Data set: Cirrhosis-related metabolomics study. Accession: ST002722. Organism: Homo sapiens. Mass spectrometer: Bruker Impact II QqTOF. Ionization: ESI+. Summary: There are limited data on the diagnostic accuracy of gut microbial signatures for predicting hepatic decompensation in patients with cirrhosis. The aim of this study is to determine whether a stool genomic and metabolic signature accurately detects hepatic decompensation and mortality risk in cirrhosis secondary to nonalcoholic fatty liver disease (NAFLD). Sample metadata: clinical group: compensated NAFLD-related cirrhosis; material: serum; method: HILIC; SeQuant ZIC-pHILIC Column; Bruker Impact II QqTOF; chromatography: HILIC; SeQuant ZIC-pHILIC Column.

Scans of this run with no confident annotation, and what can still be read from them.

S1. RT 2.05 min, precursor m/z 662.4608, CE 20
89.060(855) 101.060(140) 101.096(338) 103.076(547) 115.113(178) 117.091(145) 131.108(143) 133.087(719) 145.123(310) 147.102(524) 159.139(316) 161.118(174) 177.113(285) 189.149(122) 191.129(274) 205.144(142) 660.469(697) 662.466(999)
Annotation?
Small ions: 89.060 C4H9O2+. Often a marker: 89.060 (polyethylene glycol unit); isomers are possible. The spectrum may be mixed.

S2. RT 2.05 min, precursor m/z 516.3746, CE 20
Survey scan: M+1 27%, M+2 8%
87.044(109) [C4H7O2+] 89.060(999) [C4H9O2+] 101.060(152) [C5H9O2+] 101.096(267) [C6H13O+] 103.076(625) [C5H11O2+] 115.112(135) [C7H15O+] 117.091(148) [C6H13O2+] 133.087(489) [C6H13O3+] 145.123(219) [C8H17O2+] 147.102(359) [C7H15O3+] 159.139(134) [C9H19O2+] 161.118(149) [C8H17O3+] 177.114(110) [C8H17O4+] 191.129(123) [C9H19O4+] 499.346(265) [C24H51O10+ (loss of NH3)] 506.857(138) 514.361(169) 516.375(792) [precursor]
Identity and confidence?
Ion formula probably C24H54NO10+. This spectrum alone may not be enough to confirm it.

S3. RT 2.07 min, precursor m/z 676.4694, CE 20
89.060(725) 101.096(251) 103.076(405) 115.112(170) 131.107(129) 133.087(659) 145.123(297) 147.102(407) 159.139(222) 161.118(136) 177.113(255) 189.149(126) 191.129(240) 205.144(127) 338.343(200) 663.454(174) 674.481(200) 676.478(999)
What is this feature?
Small ions: 89.060 C4H9O2+. Often a marker: 89.060 (polyethylene glycol unit); isomers are possible. The spectrum may be mixed.

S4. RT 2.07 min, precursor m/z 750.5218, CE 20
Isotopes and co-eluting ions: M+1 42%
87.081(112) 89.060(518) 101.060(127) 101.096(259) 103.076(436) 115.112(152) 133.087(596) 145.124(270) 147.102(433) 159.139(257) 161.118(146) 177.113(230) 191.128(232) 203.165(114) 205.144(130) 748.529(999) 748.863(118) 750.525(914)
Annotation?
Small ions: 89.060 C4H9O2+. Often a marker: 89.060 (polyethylene glycol unit); isomers are possible.

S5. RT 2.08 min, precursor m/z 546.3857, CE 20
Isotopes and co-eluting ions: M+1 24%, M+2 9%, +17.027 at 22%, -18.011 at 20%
87.045(125) [C4H7O2+] 89.060(999) [C4H9O2+] 101.060(161) [C5H9O2+] 101.097(192) [C6H13O+] 103.076(531) [C5H11O2+] 115.113(81) [C7H15O+] 117.092(108) [C6H13O2+] 133.087(650) [C6H13O3+] 145.123(163) [C8H17O2+] 147.102(419) [C7H15O3+] 159.138(111) [C9H19O2+] 161.118(86) [C8H17O3+] 177.113(196) [C8H17O4+] 191.128(155) [C9H19O4+] 529.360(184) [C25H53O11+ (loss of NH3)] 535.876(98) 544.391(322) 546.387(784) [precursor]
What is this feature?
Ion formula probably C25H56NO11+.
Possible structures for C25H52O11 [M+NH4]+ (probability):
  CCCCOCCOCCOCCOCCOCCOCCOCCOCCOCCOCCOC 0.24
  something else 0.76

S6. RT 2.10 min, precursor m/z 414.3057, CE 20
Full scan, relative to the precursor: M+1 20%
85.065(48) [C5H9O+] 87.044(73) [C4H7O2+] 87.081(52) [C5H11O+] 89.060(651) [C4H9O2+] 101.060(175) [C5H9O2+] 101.097(113) [C6H13O+] 103.076(709) [C5H11O2+] 115.076(54) [C6H11O2+] 117.092(159) [C6H13O2+] 133.086(172) [C6H13O3+] 145.124(89) [C8H17O2+] 147.103(259) [C7H15O3+] 161.118(131) [C8H17O3+] 205.144(140) [C10H21O4+] 219.160(47) [C11H23O4+ (loss of C8H21NO4)] 397.280(999) [C19H41O8+ (loss of NH3)] 398.284(203) 414.307(350) [precursor]
What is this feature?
C19H44NO8+; most likely C19H40O8 as [M+NH4]+. No structure assigned.

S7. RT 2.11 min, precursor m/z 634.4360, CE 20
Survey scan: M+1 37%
87.044(129) [C4H7O2+] 89.060(999) [C4H9O2+] 101.060(187) [C5H9O2+] 101.097(172) [C6H13O+] 103.076(550) [C5H11O2+] 115.112(170) [C7H15O+] 117.092(122) [C6H13O2+] 133.087(846) [C6H13O3+] 145.123(250) [C8H17O2+] 147.103(481) [C7H15O3+] 159.139(150) [C9H19O2+] 161.118(156) [C8H17O3+] 177.113(309) [C8H17O4+] 191.128(253) [C9H19O4+] 631.448(165) 631.952(254) 632.446(743) 634.438(975) [precursor]
What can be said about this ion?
C29H64NO13+; most likely C29H60O13 as [M+NH4]+. No structure assigned. This scan alone may not settle the call.

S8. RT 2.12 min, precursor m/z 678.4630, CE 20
89.060(999) [C4H9O2+] 101.060(187) [C5H9O2+] 101.096(229) [C6H13O+] 103.076(613) [C5H11O2+] 115.113(156) [C7H15O+] 117.092(157) [C6H13O2+] 133.087(931) [C6H13O3+] 145.124(261) [C8H17O2+] 147.103(586) [C7H15O3+] 159.138(203) [C9H19O2+] 177.113(331) [C8H17O4+] 191.128(326) [C9H19O4+] 663.454(375) 675.472(238) 675.806(154) 675.980(391) 676.473(805) 678.464(822) [precursor]
Which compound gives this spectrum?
C31H68NO14+; most likely C31H64O14 as [M+NH4]+. No structure assigned. Class: Organooxygen compounds. The spectrum may be mixed.
Possible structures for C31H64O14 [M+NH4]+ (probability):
  CCCCOCCOCCOCCOCCOCCOCCOCCOCCOCCOCCOCCOCCOCCOC (in silico) 0.11
  CCCOCC(C)OCC(C)OCCOCCOCCOCCOCCOCCOCCOCCOCCOCCOCCO 0.04
  something else 0.85

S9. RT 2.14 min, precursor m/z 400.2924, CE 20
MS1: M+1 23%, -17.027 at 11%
87.044(50) [C4H7O2+] 89.060(999) [C4H9O2+] 90.063(50) 101.061(136) [C5H9O2+] 101.096(43) [C6H13O+] 103.076(597) [C5H11O2+] 104.079(51) 117.091(54) [C6H13O2+] 133.087(327) [C6H13O3+] 147.103(316) [C7H15O3+] 161.118(107) [C8H17O3+] 191.128(135) [C9H19O4+] 205.145(95) [C10H21O4+ (loss of C8H21NO4)] 249.169(50) 325.220(49) [C15H33O7+ (loss of C3H9NO)] 383.265(905) [C18H39O8+ (loss of NH3)] 384.268(150) 400.291(198) [precursor]
What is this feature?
C18H42NO8+; most likely C18H38O8 as [M+NH4]+. No structure assigned.

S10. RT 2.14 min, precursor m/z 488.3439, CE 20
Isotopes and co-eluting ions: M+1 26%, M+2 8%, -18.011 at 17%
87.044(93) [C4H7O2+] 87.081(53) [C5H11O+] 89.060(999) [C4H9O2+] 101.060(83) [C5H9O2+] 101.096(78) [C6H13O+] 103.076(392) [C5H11O2+] 117.092(61) [C6H13O2+] 131.108(50) [C7H15O2+] 133.087(648) [C6H13O3+] 147.103(326) [C7H15O3+] 177.112(110) [C8H17O4+] 191.128(110) [C9H19O4+] 469.341(51) 471.318(458) [C22H47O10+ (loss of NH3)] 472.321(113) 486.332(71) 486.366(113) 488.344(851) [precursor]
Identity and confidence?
C22H50NO10+; most likely C22H46O10 as [M+NH4]+. No structure assigned.

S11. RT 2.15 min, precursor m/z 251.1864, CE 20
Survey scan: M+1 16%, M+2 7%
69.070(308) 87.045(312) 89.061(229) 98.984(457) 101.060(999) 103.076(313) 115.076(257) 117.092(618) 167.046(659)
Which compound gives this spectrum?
Small ions: 89.061 C4H9O2+. Often a marker: 89.061 (polyethylene glycol unit); isomers are possible.

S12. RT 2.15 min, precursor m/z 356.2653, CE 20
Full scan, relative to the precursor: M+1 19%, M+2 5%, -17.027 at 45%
85.065(57) [C5H9O+] 87.044(69) [C4H7O2+] 89.060(894) [C4H9O2+] 99.081(55) [C6H11O+] 101.060(164) [C5H9O2+] 103.076(992) [C5H11O2+] 104.079(50) 115.076(79) [C6H11O2+] 117.092(86) [C6H13O2+] 133.086(66) [C6H13O3+] 147.102(519) [C7H15O3+] 161.119(177) [C8H17O3+ (loss of C8H21NO4)] 205.144(176) 223.156(51) [C10H23O5+ (loss of C6H15NO2)] 338.341(91) 339.237(999) [C16H35O7+ (loss of NH3)] 340.242(226) 356.265(61) [precursor]
Which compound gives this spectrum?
C16H38NO7+; most likely C16H34O7 as [M+NH4]+. No structure assigned. This scan alone may not settle the call.
Possible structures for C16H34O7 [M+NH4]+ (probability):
  OCCCOCCCOCCCOCCCOCCOCCO (in silico) 0.07
  CC(O)COC(C)COC(C)COC(C)COCCOCCO 0.04
  something else 0.89

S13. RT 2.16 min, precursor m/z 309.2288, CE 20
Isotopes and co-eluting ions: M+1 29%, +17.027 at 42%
89.060(439) [C4H9O2+] 101.060(999) [C5H9O2+] 103.076(990) [C5H11O2+] 115.077(170) [C6H11O2+ (loss of C9H22O4)] 117.091(738) [C6H13O2+ (loss of C9H20O4)] 133.087(164) [C6H13O3+ (loss of C9H20O3)] 161.118(340) [C8H17O3+ (loss of C7H16O3)] 295.213(928) [C14H31O6+ (loss of CH2)]
Which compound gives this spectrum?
Ion formula probably C15H33O6+.
Possible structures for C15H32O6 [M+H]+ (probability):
  1,2,3-Tris((1-ethoxy)ethoxy)propane, CCOC(C)OCC(COC(C)OCC)OC(C)OCC 0.07
  CCCOCCOCCOCCOCCOCCOCC 0.05
  CCOCCOCCOCCCOCCOCCOCC (in silico) 0.03
  something else 0.85

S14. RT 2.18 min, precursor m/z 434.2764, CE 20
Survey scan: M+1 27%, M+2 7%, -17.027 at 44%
89.060(82) [C4H9O2+] 97.101(28) 103.076(34) 125.061(25) 125.097(83) [C8H13O+] 133.087(44) [C6H13O3+] 143.071(33) 171.103(135) [C9H15O3+] 189.113(68) [C9H17O4+] 211.133(33) 229.144(999) [C12H21O4+] 230.148(140) 257.175(163) [C14H25O4+ (loss of C7H15NO4)] 258.179(31) 399.238(652) [C21H35O7+ (loss of H2O + NH3)] 400.241(129) 417.251(138) [C21H37O8+ (loss of NH3)] 418.251(26)
What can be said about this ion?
C21H40NO8+; most likely C21H36O8 as [M+NH4]+. No structure assigned.
Possible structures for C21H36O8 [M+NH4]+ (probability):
  9-[2-(8-carboxyoctanoyloxy)propoxy]-9-oxononanoic acid, CC(COC(=O)CCCCCCCC(=O)O)OC(=O)CCCCCCCC(=O)O 0.07
  CC(C)(COC(=O)CCCCCCCC(=O)O)COC(=O)CCCCCC(=O)O (in silico) 0.05
  something else 0.88

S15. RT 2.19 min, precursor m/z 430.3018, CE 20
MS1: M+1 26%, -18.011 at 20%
87.044(88) [C4H7O2+] 89.060(999) [C4H9O2+] 101.060(122) [C5H9O2+] 103.076(363) [C5H11O2+] 125.097(131) [C8H13O+] 133.087(561) [C6H13O3+] 147.102(208) [C7H15O3+] 171.103(155) [C9H15O3+] 177.113(121) [C8H17O4+] 191.129(101) [C9H19O4+] 229.144(990) [C12H21O4+] 257.175(254) 399.239(560) 411.294(146) 413.274(679) [C19H41O9+ (loss of NH3)] 414.279(151) 417.249(99) 430.301(382) [precursor]
Annotation?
C19H44NO9+; most likely C19H40O9 as [M+NH4]+. No structure assigned.

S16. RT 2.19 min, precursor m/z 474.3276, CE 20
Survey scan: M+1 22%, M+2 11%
87.045(102) [C4H7O2+] 89.060(999) [C4H9O2+] 90.064(55) 101.060(88) [C5H9O2+] 101.096(60) [C6H13O+] 103.076(464) [C5H11O2+] 117.091(86) [C6H13O2+] 133.087(577) [C6H13O3+] 145.124(60) [C8H17O2+] 147.103(210) [C7H15O3+] 161.118(60) [C8H17O3+] 177.113(134) [C8H17O4+] 191.128(65) [C9H19O4+] 455.322(133) 457.302(334) [C21H45O10+ (loss of NH3)] 458.304(89) 472.347(185) 474.329(577) [precursor]
Identity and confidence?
C21H48NO10+; most likely C21H44O10 as [M+NH4]+. No structure assigned. Class: Organooxygen compounds.

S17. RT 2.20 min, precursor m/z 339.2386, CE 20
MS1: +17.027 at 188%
69.070(95) [C5H9+] 83.085(106) [C6H11+] 87.045(108) [C4H7O2+] 89.060(999) [C4H9O2+] 93.070(76) [C7H9+] 95.086(88) [C7H11+] 101.060(260) [C5H9O2+] 103.076(481) [C5H11O2+] 115.076(98) [C6H11O2+] 117.092(74) [C6H13O2+] 133.087(448) [C6H13O3+] 147.102(340) [C7H15O3+ (loss of C9H20O4)] 161.118(105) [C8H17O3+ (loss of C8H18O4)] 191.129(140) [C9H19O4+ (loss of C7H16O3)] 249.169(68) [C12H25O5+ (loss of C4H10O2)] 319.224(83) 325.222(757) [C15H33O7+ (loss of CH2)] 337.239(117)
Best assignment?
Ion formula probably C16H35O7+. This ion alone may not settle the call.

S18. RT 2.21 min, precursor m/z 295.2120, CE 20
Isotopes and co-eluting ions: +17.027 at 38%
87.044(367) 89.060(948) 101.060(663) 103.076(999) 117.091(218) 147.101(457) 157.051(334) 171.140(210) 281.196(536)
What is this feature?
Formula candidates: C14H31O6+ (score 0.64, explains 93%). The first would be C14H30O6 as [M+H]+. Under C14H31O6+: peaks explained: 281.196 C13H29O6+, 147.101 C7H15O3+, 117.091 C6H13O2+, 103.076 C5H11O2+, 101.060 C5H9O2+, 89.060 C4H9O2+, 87.044 C4H7O2+.

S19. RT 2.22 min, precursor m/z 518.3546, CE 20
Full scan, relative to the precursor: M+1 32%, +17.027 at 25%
87.044(116) [C4H7O2+] 89.060(999) [C4H9O2+] 101.061(129) [C5H9O2+] 103.040(83) [C4H7O3+] 103.076(445) [C5H11O2+] 117.092(72) [C6H13O2+] 131.071(64) [C6H11O3+] 133.087(776) [C6H13O3+] 147.102(311) [C7H15O3+] 161.118(116) [C8H17O3+] 177.114(158) [C8H17O4+] 191.129(139) [C9H19O4+] 235.155(64) [C11H23O5+] 499.348(163) 501.328(300) [C23H49O11+ (loss of NH3)] 502.333(75) 516.376(366) 518.354(830) [precursor]
What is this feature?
Ion formula probably C23H52NO11+. This spectrum alone may not be enough to confirm it.
Possible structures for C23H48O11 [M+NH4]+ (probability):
  CCOCCOCCOCCOCCOCCOCCOCCOCCOCCOCCOC 0.06
  COCCOCCOCCOCCCOCCOCCOCCOCCOCCOCCOC (in silico) 0.05
  something else 0.89

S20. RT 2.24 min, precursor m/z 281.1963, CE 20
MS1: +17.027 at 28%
67.055(150) [C5H7+] 81.070(160) [C6H9+] 89.060(665) [C4H9O2+ (loss of C9H20O4)] 95.086(135) [C7H11+ (loss of C6H18O6)] 101.060(490) [C5H9O2+ (loss of C8H20O4)] 103.075(217) [C5H11O2+ (loss of C8H18O4)] 113.061(999) [C6H9O2+ (loss of C7H20O4)] 114.063(118) 115.075(111) [C6H11O2+ (loss of C7H18O4)] 133.087(115) [C6H13O3+ (loss of C7H16O3)] 147.102(183) [C7H15O3+ (loss of C6H14O3)] 149.025(296)
Annotation?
C13H29O6+; most likely C13H28O6 as [M+H]+. No structure assigned. Class: Organooxygen compounds. This ion alone may not settle the call.

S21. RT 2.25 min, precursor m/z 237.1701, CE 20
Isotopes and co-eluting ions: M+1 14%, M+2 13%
69.034(97) [C4H5O+ (loss of C7H20O4)] 89.061(104) [C4H9O2+ (loss of C7H16O3)] 101.060(177) [C5H9O2+ (loss of C6H16O3)] 103.076(217) [C5H11O2+ (loss of C6H14O3)] 113.061(999) [C6H9O2+ (loss of C5H16O3)]
What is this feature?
Ion formula probably C11H25O5+.

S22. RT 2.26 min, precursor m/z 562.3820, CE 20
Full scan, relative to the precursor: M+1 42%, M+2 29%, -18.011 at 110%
87.045(110) [C4H7O2+] 89.060(999) [C4H9O2+] 101.060(128) [C5H9O2+] 101.096(104) [C6H13O+] 103.039(145) [C4H7O3+] 103.076(314) [C5H11O2+] 117.055(90) [C5H9O3+] 117.091(77) [C6H13O2+] 133.086(723) [C6H13O3+] 147.103(324) [C7H15O3+] 177.112(188) [C8H17O4+] 191.129(155) [C9H19O4+] 205.144(77) [C10H21O4+] 543.373(101) 545.352(162) [C25H53O12+ (loss of NH3)] 559.881(97) 560.399(598) 562.382(774) [precursor]
Identity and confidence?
C25H56NO12+; most likely C25H52O12 as [M+NH4]+. No structure assigned. This scan alone may not settle the call.
Possible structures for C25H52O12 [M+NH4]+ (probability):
  CC(C)OCCOCCOCCOCCOCCOCCOCCOCCOCCOCCOCCO 0.05
  CCOCCOCCOCCOCCOCCOCCOCCOCCOCCOCCOCCOC 0.04
  CC(COCCOCCOCCOCCOCCO)OCC(C)OCC(C)OCCOCCOCCO (in silico) 0.04
  something else 0.87

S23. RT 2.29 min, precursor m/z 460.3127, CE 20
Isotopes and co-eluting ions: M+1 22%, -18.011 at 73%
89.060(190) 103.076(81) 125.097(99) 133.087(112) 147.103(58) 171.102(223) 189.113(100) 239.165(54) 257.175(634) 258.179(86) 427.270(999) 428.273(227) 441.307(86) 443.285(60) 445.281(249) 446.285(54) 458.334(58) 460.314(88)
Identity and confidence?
Ion formula probably C20H46NO10+. Much of the strong signal is not assigned to this ion.

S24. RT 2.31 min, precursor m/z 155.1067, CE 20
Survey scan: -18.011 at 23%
67.054(533) [C5H7+ (loss of C4H8O2)] 109.102(999) [C8H13+ (loss of CH2O2)]
What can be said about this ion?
C9H15O2+; most likely C9H14O2 as [M+H]+. No structure assigned. This scan alone may not settle the call.

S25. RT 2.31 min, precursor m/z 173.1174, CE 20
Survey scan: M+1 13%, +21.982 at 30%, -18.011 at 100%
67.054(582) [C5H7+ (loss of C4H10O3)] 109.102(999) [C8H13+ (loss of CH2O2 + H2O)]
Annotation?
C9H17O3+; most likely C9H16O3 as [M+H]+. No structure assigned. This scan alone may not settle the call.
